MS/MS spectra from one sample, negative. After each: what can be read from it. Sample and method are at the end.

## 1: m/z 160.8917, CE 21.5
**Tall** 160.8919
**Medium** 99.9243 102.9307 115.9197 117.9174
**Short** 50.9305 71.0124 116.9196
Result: Reads as inorganic or metal-containing ion. The spectrum may be mixed. RT = 2186 s

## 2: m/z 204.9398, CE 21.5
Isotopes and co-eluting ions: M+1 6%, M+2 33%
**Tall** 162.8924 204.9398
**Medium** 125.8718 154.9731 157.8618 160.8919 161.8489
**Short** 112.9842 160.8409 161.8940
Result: Reads as inorganic or metal-containing ion. RT = 2187 s

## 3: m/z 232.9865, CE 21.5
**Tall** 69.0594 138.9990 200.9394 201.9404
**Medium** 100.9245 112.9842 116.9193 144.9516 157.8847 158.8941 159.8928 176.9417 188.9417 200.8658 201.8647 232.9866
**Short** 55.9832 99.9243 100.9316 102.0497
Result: Reads as inorganic or metal-containing ion. The spectrum may be mixed. RT = 2187 s

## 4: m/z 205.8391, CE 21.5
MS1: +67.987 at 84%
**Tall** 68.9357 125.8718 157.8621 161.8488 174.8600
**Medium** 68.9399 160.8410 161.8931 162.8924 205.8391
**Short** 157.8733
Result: Reads as inorganic or metal-containing ion. RT = 2191 s

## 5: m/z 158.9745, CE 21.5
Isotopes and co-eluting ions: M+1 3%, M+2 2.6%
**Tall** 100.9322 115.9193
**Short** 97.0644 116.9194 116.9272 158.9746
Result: Reads as inorganic or metal-containing ion. RT = 2191 s

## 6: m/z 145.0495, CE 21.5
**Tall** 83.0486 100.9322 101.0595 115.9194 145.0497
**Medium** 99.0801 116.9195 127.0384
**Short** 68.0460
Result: Reads as inorganic or metal-containing ion. This scan alone may not settle the call. The spectrum may be mixed. RT = 2191 s

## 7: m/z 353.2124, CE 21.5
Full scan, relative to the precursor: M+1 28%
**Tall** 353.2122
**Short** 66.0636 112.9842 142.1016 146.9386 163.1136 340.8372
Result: Ion formula probably C23H29O3-. This scan alone may not settle the call. RT = 2192 s

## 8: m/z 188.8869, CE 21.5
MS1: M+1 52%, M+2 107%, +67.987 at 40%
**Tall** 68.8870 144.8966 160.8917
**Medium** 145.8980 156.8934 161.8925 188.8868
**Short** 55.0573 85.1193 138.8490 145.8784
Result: Reads as inorganic or metal-containing ion. RT = 2195 s

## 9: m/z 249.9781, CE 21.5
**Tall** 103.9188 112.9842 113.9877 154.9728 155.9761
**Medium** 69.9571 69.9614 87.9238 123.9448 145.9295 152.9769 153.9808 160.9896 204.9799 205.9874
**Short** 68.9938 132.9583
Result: Reads as inorganic or metal-containing ion. The spectrum may be mixed. RT = 2196 s

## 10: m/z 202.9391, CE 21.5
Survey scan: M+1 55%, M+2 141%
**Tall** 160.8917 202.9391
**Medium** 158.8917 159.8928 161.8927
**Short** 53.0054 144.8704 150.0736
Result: Reads as inorganic or metal-containing ion. RT = 2198 s

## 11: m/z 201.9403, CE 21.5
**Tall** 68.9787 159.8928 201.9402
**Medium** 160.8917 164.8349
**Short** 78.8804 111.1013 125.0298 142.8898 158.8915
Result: Reads as inorganic or metal-containing ion. RT = 2198 s

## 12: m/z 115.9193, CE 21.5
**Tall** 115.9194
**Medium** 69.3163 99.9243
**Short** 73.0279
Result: Reads as inorganic or metal-containing ion. This scan alone may not settle the call. RT = 2203 s

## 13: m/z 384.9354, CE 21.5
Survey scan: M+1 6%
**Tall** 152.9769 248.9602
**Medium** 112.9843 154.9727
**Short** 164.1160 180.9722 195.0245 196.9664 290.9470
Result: Reads as inorganic or metal-containing ion. RT = 2203 s

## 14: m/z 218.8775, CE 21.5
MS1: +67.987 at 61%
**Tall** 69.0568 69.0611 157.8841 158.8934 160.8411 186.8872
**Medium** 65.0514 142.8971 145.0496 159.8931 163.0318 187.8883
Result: Reads as inorganic or metal-containing ion. RT = 2203 s

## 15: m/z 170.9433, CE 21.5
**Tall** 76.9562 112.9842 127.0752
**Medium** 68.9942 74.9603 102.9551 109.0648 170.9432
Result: Reads as inorganic or metal-containing ion. The spectrum may be mixed. RT = 2204 s

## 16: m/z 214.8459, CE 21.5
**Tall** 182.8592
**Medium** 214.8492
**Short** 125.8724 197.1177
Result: Reads as inorganic or metal-containing ion. This scan alone may not settle the call. The spectrum may be mixed. RT = 2204 s

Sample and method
Source: Solanum lycopersicum
Acquired on: Thermo Q Exactive Plus Orbitrap
Preparation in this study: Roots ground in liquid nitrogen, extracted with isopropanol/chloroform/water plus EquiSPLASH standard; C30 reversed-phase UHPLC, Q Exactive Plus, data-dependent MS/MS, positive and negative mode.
Material: roots
Treatment: hypoxia (48 h waterlogging)
Extract: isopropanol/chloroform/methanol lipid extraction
Strain: Moneymaker
Method: C30 reversed phase, negative mode
Dataset: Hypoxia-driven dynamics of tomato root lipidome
